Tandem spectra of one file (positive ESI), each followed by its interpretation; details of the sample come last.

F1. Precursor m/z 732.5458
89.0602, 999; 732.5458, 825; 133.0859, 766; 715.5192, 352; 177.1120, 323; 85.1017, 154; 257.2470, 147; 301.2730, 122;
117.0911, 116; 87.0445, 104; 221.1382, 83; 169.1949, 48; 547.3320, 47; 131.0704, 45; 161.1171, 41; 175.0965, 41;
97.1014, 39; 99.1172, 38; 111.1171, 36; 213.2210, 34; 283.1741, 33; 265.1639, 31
Low-mass fragments fit 133.0859 C6H13O3+, 117.0911 C6H13O2+, 89.0602 C4H9O2+, 87.0445 C4H7O2+, 85.1017 C6H13+. Eluted at 435 s.

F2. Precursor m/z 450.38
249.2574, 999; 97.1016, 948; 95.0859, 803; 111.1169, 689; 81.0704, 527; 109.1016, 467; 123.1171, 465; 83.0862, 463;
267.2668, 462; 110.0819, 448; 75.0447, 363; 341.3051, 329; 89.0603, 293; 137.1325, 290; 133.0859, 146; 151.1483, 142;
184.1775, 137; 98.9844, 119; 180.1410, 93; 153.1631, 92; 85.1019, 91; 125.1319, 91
Low-mass fragments fit 153.1631 C11H21+, 151.1483 C11H19+, 137.1325 C10H17+, 133.0859 C6H13O3+, 125.1319 C9H17+, 123.1171 C9H15+, 111.1169 C8H15+, 109.1016 C8H13+, 97.1016 C7H13+, 95.0859 C7H11+, 89.0603 C4H9O2+, 85.1019 C6H13+, 83.0862 C6H11+, 81.0704 C6H9+, 75.0447 C3H7O2+. Eluted at 440 s.

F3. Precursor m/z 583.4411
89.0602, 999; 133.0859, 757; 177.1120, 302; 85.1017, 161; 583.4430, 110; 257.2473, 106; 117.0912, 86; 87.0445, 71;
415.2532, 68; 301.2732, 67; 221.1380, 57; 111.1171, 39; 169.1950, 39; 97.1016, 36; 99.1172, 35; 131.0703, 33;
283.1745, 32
Low-mass fragments fit 133.0859 C6H13O3+, 117.0912 C6H13O2+, 89.0602 C4H9O2+, 87.0445 C4H7O2+, 85.1017 C6H13+. Eluted at 439 s.

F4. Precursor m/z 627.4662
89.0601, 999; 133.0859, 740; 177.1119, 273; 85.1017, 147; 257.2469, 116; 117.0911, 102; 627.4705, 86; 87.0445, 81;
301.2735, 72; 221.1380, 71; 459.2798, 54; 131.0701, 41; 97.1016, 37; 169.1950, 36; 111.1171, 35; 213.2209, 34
Low-mass fragments fit 133.0859 C6H13O3+, 117.0911 C6H13O2+, 89.0601 C4H9O2+, 87.0445 C4H7O2+, 85.1017 C6H13+. Eluted at 438 s.

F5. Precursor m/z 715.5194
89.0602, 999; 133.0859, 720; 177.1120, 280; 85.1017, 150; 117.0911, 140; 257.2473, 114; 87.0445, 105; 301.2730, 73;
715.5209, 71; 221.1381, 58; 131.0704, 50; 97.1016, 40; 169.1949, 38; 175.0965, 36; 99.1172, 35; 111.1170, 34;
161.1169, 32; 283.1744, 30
Low-mass fragments fit 133.0859 C6H13O3+, 131.0704 C6H11O3+, 117.0911 C6H13O2+, 89.0602 C4H9O2+, 87.0445 C4H7O2+, 85.1017 C6H13+. Eluted at 437 s.

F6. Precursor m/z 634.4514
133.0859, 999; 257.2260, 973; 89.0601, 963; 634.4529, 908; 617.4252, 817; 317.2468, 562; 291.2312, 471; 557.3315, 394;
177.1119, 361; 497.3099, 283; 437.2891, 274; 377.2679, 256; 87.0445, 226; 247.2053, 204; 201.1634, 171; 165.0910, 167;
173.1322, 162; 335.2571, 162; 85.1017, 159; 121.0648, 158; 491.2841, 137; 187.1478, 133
Low-mass fragments fit 173.1322 C13H17+, 133.0859 C6H13O3+, 121.0648 C8H9O+, 89.0601 C4H9O2+, 87.0445 C4H7O2+, 85.1017 C6H13+. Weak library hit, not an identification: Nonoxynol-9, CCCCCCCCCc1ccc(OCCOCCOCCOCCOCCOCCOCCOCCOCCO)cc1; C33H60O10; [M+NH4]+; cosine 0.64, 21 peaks. Eluted at 433 s.

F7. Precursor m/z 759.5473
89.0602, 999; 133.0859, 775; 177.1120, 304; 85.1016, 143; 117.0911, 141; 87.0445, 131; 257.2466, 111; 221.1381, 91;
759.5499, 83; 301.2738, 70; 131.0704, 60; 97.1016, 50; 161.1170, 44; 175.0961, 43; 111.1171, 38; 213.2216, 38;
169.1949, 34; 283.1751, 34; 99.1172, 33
Low-mass fragments fit 133.0859 C6H13O3+, 131.0704 C6H11O3+, 117.0911 C6H13O2+, 97.1016 C7H13+, 89.0602 C4H9O2+, 87.0445 C4H7O2+, 85.1016 C6H13+. Eluted at 437 s.

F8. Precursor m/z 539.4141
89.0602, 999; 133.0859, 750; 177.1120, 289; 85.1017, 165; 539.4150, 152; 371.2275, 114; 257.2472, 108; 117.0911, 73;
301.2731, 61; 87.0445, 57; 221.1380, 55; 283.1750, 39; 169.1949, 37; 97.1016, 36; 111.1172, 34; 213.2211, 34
Low-mass fragments fit 133.0859 C6H13O3+, 117.0911 C6H13O2+, 89.0602 C4H9O2+, 87.0445 C4H7O2+, 85.1017 C6H13+. Eluted at 440 s.

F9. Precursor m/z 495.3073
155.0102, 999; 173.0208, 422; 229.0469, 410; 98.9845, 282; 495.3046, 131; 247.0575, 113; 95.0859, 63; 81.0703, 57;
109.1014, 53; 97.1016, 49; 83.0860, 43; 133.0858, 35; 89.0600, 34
Low-mass fragments fit 109.1014 C8H13+, 95.0859 C7H11+, 81.0703 C6H9+. Eluted at 435 s.

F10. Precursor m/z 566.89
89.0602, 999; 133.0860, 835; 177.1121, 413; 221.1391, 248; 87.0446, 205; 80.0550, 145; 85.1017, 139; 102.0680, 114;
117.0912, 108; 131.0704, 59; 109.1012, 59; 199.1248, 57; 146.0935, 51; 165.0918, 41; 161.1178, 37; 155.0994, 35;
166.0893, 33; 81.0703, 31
Low-mass fragments fit 133.0860 C6H13O3+, 131.0704 C6H11O3+, 117.0912 C6H13O2+, 109.1012 C8H13+, 89.0602 C4H9O2+, 87.0446 C4H7O2+, 85.1017 C6H13+. Eluted at 441 s.

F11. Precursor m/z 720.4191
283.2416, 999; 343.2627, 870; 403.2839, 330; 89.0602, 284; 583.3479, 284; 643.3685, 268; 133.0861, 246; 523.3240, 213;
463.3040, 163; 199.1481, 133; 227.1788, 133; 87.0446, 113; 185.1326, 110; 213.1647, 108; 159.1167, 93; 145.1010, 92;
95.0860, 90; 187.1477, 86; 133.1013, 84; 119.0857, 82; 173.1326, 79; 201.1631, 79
Low-mass fragments fit 173.1326 C13H17+, 159.1167 C12H15+, 145.1010 C11H13+, 133.1013 C10H13+, 133.0861 C6H13O3+, 119.0857 C9H11+, 95.0860 C7H11+, 89.0602 C4H9O2+, 87.0446 C4H7O2+. Eluted at 439 s.

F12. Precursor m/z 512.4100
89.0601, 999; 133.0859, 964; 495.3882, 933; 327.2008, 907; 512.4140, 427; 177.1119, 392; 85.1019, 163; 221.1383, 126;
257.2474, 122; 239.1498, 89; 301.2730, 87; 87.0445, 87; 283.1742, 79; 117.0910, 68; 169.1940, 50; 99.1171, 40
Low-mass fragments fit 133.0859 C6H13O3+, 117.0910 C6H13O2+, 89.0601 C4H9O2+, 87.0445 C4H7O2+, 85.1019 C6H13+. Eluted at 438 s.

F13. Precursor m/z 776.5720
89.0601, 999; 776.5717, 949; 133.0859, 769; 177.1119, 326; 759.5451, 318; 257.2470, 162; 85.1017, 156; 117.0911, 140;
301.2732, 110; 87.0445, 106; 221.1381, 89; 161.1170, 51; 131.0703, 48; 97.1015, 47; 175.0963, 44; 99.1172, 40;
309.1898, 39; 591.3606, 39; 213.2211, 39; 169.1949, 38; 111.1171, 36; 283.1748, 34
Low-mass fragments fit 133.0859 C6H13O3+, 117.0911 C6H13O2+, 89.0601 C4H9O2+, 87.0445 C4H7O2+, 85.1017 C6H13+. Eluted at 434 s.

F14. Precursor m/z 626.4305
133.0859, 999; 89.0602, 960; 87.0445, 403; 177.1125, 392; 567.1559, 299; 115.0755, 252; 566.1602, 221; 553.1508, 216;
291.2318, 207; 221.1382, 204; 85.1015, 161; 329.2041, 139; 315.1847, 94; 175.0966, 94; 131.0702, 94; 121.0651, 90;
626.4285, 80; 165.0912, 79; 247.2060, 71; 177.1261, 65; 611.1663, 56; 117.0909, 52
Low-mass fragments fit 133.0859 C6H13O3+, 131.0702 C6H11O3+, 121.0651 C8H9O+, 117.0909 C6H13O2+, 115.0755 C6H11O2+, 89.0602 C4H9O2+, 87.0445 C4H7O2+, 85.1015 C6H13+. Eluted at 436 s.

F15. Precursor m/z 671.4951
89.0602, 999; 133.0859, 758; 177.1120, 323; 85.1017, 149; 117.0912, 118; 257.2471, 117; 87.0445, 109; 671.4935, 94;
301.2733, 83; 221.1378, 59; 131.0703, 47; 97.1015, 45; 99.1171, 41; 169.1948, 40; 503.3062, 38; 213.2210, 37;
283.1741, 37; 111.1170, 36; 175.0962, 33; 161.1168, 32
Low-mass fragments fit 133.0859 C6H13O3+, 117.0912 C6H13O2+, 89.0602 C4H9O2+, 87.0445 C4H7O2+, 85.1017 C6H13+. Eluted at 437 s.

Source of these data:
Species: Homo sapiens
Instrument: Q Exactive
Run details: material: feces; method: Q Exactive
Dataset: AMG SeedGrant
Repository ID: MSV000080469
